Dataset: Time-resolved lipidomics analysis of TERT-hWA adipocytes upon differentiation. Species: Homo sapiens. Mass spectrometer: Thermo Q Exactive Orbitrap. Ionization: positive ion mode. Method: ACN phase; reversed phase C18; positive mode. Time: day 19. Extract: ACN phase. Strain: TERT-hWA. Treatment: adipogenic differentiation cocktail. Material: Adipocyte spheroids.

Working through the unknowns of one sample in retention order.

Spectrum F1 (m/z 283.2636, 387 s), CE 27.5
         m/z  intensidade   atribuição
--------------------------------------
    283.2638          100 C18H35O2+ (precursor)
     65.9622           59
     95.0862           45     C7H11+
    164.9208           39
    109.1018           37     C8H13+
     83.0863           36     C6H11+
     81.0706           35      C6H9+
     89.0605           31
     69.0707           21      C5H9+
     97.1018           20     C7H13+
    121.1017           19     C9H13+
     97.0065           16
     67.0550           14      C5H7+
     71.0863           14     C5H11+
    135.1172           14    C10H15+
    147.9984           13
    149.1327           13    C11H17+
     57.0708           11      C4H9+
Annotation: C18H35O2+; most likely C18H34O2 as [M+H]+. No structure assigned.

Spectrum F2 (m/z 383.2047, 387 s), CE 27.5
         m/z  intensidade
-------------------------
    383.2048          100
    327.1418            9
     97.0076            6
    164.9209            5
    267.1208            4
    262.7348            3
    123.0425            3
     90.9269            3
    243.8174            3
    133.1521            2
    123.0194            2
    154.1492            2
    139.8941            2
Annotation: Tentatively Tributyl citrate, CCCCOC(=O)CC(O)(CC(=O)OCCCC)C(=O)OCCCC or a related isomer (C18H32O7, [M+Na]+).

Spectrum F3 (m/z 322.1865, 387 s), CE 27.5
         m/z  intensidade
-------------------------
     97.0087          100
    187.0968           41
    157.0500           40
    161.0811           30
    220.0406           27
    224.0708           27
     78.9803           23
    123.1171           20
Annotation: Small ions: 161.0811 C7H13O4+, 123.1171 C9H15+.

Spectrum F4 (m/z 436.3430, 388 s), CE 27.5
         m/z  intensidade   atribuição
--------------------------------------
    149.0237          100    C8H5O3+
     71.0864           31     C5H11+
    167.0343           31    C8H7O4+
    232.9084           26
    209.0813           21  C11H13O4+
     57.0708           17      C4H9+
    164.9210           14
    191.0707           13  C11H11O3+
Annotation: Tentatively Diisononyl phthalate, CC(C)CCCCCCOC(=O)c1ccccc1C(=O)OCCCCCCC(C)C or a related isomer (C26H42O4, [M+NH4]+). Class: Benzene and substituted derivatives.
Possible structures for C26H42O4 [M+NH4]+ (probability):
Diisononyl phthalate, CC(C)CCCCCCOC(=O)c1ccccc1C(=O)OCCCCCCC(C)C (27%)
3-O-pentadecyl 1-O-propyl benzene-1,3-dicarboxylate, CCCCCCCCCCCCCCCOC(=O)c1cccc(C(=O)OCCC)c1 (3%)
Dinonyl phthalate, CCCCCCCCCOC(=O)c1ccccc1C(=O)OCCCCCCCCC (3%)
Octyl decyl phthalate, CCCCCCCCCCOC(=O)c1ccccc1C(=O)OCCCCCCCC (3%)
none of these (64%)

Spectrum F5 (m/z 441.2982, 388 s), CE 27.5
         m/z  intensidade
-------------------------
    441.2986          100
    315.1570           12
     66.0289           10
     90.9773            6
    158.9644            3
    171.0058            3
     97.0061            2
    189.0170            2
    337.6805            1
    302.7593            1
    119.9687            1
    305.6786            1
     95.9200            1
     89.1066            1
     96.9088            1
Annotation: Likely Diisononyl phthalate, CC(C)CCCCCCOC(=O)c1ccccc1C(=O)OCCCCCCC(C)C or a close isomer (C26H42O4, [M+Na]+).

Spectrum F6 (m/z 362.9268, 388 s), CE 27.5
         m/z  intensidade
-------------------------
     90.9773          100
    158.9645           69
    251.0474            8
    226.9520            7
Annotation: Likely salt cluster ion: C5H5O10Na6+.

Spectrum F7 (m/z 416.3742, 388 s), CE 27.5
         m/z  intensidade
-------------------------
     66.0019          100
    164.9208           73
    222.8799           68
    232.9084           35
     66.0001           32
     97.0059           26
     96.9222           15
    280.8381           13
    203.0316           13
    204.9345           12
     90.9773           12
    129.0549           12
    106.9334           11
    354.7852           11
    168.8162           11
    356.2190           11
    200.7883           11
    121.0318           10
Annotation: Tentative composition C24H50NO4+. A better scan would help confirm this. Some main peaks are unassigned, so the spectrum may be mixed.

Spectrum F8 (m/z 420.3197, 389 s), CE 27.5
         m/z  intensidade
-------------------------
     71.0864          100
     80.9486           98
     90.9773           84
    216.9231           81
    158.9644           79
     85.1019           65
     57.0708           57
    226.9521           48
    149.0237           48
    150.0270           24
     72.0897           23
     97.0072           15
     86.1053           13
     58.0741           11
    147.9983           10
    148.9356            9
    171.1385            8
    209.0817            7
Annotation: The ion is C26H43O4+. What was isolated is the M+1 isotope of that ion.
